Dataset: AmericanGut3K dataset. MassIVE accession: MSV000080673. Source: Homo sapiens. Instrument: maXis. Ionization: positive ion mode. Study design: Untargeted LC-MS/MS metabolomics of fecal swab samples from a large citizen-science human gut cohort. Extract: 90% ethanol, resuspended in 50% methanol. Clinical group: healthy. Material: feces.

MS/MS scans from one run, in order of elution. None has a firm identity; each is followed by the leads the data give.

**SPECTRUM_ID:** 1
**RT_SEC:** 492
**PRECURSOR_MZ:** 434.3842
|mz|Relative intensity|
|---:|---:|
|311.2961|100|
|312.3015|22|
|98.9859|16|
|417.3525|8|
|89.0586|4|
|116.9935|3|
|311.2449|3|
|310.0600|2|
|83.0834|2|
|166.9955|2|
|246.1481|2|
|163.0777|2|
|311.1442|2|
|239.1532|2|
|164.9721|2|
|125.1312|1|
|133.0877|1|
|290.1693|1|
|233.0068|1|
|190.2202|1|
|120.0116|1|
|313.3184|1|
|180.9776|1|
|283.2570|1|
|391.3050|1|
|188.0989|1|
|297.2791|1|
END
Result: Ion formula C24H52NO5+; adduct and structure open. Some main peaks are unassigned, so the spectrum may be mixed.

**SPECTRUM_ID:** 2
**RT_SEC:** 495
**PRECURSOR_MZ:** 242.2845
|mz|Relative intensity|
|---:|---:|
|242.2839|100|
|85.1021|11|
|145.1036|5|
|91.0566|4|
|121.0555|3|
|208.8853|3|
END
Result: Ion formula C16H36N+; adduct and structure open.

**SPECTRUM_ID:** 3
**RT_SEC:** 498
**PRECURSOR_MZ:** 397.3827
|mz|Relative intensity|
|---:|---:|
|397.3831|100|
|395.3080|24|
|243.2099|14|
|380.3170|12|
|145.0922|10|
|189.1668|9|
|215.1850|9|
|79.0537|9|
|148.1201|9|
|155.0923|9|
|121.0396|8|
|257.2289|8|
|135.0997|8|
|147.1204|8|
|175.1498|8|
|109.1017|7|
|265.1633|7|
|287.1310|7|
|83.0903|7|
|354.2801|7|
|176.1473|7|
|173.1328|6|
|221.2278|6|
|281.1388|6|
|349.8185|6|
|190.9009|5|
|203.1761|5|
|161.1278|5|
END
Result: Ion formula C29H49+; adduct and structure open. A better scan would help confirm this.

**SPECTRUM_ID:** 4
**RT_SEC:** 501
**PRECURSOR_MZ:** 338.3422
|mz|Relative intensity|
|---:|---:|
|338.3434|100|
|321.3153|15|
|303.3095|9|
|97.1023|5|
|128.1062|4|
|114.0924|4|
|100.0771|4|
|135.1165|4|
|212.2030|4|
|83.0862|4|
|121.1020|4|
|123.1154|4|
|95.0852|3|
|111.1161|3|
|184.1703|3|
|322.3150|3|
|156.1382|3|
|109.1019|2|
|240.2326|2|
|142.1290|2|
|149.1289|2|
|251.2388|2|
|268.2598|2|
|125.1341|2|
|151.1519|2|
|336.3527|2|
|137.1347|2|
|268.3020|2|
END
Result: Ion C22H44NO+, likely [M+H]+ of C22H43NO; structure open. (p = 0.81).
Peak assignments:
- 83.0862 C6H11+
- 95.0852 C7H11+
- 97.1023 C7H13+
- 109.1019 C8H13+
- 114.0924 C6H12NO+
- 121.1020 C9H13+
- 135.1165 C10H15+
- 156.1382 C9H18NO+
- 184.1703 C11H22NO+
- 240.2326 C15H30NO+ (loss of C7H14)
- 251.2388 C17H31O+ (loss of C5H13N)
- 268.3020 C18H38N+ (loss of C4H6O)
- 321.3153 C22H41O+ (loss of NH3)
- 338.3434 C22H44NO+ (precursor)

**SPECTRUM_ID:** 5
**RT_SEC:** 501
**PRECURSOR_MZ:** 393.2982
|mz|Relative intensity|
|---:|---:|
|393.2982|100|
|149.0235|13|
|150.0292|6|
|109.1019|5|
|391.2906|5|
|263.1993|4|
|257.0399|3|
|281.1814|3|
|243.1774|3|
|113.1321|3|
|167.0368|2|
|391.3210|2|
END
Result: By mass alone: 113.1321 C8H17+, 109.1019 C8H13+.

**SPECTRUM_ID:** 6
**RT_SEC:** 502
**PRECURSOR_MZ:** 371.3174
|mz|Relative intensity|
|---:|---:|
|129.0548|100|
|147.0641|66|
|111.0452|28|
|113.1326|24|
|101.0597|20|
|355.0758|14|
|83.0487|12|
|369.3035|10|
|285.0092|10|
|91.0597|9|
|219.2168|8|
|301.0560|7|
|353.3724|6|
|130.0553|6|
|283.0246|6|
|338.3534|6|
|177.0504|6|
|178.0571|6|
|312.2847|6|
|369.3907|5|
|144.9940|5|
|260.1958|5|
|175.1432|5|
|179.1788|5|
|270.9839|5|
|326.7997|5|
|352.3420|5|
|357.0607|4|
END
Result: Tentatively Di(2-ethylhexyl) adipate, CCCCC(CC)COC(=O)CCCCC(=O)OCC(CC)CCCC (C22H42O4, [M+H]+). Likely class: Fatty Acyls. A better scan would help confirm this. (p = 0.51).
Candidates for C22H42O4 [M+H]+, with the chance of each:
- Di(2-ethylhexyl) adipate, CCCCC(CC)COC(=O)CCCCC(=O)OCC(CC)CCCC, p=0.51
- Dioctyl adipate, CCCCCCCCOC(=O)CCCCC(=O)OCCCCCCCC, p=0.07
- dioctan-2-yl hexanedioate, CCCCCCC(C)OC(=O)CCCCC(=O)OC(C)CCCCCC, p=0.03
- not listed, p=0.39
Peak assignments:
- 83.0487 C5H7O+
- 101.0597 C5H9O2+
- 111.0452 C6H7O2+
- 113.1326 C8H17+
- 129.0548 C6H9O3+

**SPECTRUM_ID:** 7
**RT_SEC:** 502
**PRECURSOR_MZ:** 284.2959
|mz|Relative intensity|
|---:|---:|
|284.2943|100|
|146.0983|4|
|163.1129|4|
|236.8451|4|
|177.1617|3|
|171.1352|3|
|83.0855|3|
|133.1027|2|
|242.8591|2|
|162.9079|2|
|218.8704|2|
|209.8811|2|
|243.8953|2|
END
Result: Best ion formula, uncertain: C18H38NO+. A better scan would help confirm this.

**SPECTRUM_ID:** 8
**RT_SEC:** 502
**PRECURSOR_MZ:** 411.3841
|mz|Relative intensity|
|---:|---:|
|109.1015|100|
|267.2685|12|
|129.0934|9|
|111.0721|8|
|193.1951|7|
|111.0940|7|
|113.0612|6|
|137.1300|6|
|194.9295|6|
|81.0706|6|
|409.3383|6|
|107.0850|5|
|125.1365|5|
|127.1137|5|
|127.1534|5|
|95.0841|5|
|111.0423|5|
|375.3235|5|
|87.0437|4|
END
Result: Best ion formula, uncertain: C26H51O3+. (p = 0.83).
Candidates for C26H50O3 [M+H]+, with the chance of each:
- 4-(oxolan-2-yl)butan-2-yl octadecanoate, CCCCCCCCCCCCCCCCCC(=O)OC(C)CCC1CCCO1, p=0.13
- octyl (Z,12R)-12-hydroxyoctadec-9-enoate, CCCCCCCCOC(=O)CCCCCCCC=CCC(O)CCCCCC, p=0.05
- not listed, p=0.82
Peak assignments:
- 81.0706 C6H9+
- 87.0437 C4H7O2+
- 107.0850 C8H11+
- 109.1015 C8H13+
- 193.1951 C14H25+
- 267.2685 C18H35O+

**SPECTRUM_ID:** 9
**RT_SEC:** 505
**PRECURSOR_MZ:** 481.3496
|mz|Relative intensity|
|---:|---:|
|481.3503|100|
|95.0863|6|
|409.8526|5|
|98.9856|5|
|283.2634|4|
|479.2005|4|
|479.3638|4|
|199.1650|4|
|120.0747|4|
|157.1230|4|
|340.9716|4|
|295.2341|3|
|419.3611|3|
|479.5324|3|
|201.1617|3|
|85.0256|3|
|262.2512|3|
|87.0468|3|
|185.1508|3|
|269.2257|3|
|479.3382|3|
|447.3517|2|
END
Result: Best ion formula, uncertain: C26H50NaO6+. Another ion of the same compound would help confirm this.

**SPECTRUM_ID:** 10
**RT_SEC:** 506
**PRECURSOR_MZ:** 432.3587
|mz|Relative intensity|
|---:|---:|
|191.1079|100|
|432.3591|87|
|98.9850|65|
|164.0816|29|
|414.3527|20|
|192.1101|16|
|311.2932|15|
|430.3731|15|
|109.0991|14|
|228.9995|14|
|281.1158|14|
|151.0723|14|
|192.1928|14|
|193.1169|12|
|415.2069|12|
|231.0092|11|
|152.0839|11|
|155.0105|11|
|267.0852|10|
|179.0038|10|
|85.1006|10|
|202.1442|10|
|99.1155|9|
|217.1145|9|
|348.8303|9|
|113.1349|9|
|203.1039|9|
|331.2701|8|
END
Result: By mass alone: 85.1006 C6H13+.

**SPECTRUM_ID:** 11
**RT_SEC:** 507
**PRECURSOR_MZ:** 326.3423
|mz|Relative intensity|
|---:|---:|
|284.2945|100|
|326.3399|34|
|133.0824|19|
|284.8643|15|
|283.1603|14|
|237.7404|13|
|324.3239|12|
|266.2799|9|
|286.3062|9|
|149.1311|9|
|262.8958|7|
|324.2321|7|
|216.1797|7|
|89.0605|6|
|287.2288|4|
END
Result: Best ion formula, uncertain: C21H44NO+. (p = 0.80).
Candidates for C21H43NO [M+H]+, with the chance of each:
- N-propan-2-yloctadecanamide, CCCCCCCCCCCCCCCCCC(=O)NC(C)C, p=0.13
- not listed, p=0.87
Peak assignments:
- 284.2945 C18H38NO+ (loss of C3H6)
- 326.3399 C21H44NO+ (precursor)

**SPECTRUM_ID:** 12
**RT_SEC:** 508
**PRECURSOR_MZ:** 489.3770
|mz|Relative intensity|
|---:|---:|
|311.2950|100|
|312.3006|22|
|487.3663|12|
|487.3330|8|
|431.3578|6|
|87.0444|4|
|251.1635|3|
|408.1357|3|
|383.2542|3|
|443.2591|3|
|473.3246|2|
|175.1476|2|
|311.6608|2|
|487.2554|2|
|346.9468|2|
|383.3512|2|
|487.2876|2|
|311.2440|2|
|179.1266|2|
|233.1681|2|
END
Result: Ion C27H53O7+, likely [M+H]+ of C27H52O7; structure open. (p = 0.81).
Candidates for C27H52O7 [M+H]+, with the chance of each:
- CCCCCCCCCCCCCCCCCC(=O)OCCOCCOCCOCCC(=O)O, p=0.38
- CCCCCCCCCCCCCCCCCC(=O)OCCOCCOCCOCC(=O)OC, p=0.10
- not listed, p=0.52
Peak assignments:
- 311.2950 C20H39O2+

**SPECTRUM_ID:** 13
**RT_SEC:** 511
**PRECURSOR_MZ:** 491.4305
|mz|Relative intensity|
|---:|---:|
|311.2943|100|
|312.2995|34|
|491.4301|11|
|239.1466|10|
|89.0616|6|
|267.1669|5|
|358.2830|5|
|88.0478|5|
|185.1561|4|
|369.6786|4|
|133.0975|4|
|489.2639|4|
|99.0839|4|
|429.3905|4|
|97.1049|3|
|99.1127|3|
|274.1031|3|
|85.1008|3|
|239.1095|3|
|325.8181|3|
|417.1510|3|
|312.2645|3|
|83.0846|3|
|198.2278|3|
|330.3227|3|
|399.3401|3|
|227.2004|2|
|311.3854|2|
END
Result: Ion formula C28H59O6+; adduct and structure open. A better scan would help confirm this. Some main peaks are unassigned, so the spectrum may be mixed.

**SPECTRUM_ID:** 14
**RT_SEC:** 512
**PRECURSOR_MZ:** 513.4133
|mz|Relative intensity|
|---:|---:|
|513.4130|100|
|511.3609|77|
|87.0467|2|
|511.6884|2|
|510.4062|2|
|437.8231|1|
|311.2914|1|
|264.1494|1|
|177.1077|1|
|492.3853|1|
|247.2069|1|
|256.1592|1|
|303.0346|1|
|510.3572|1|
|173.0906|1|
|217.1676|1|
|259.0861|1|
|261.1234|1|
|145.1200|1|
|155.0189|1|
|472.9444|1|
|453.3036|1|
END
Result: Ion formula C28H58NaO6+; adduct and structure open. Another ion of the same compound would help confirm this.

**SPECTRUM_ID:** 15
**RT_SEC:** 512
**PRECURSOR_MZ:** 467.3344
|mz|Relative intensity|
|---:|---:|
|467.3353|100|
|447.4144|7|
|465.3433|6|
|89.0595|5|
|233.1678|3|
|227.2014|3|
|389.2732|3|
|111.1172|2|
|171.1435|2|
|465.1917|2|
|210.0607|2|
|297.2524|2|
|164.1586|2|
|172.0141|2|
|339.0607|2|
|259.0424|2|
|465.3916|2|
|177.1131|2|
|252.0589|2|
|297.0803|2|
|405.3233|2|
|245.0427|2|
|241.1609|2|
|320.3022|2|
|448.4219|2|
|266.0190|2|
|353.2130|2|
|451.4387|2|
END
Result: Best ion formula, uncertain: C27H47O6+. A better scan would help confirm this.
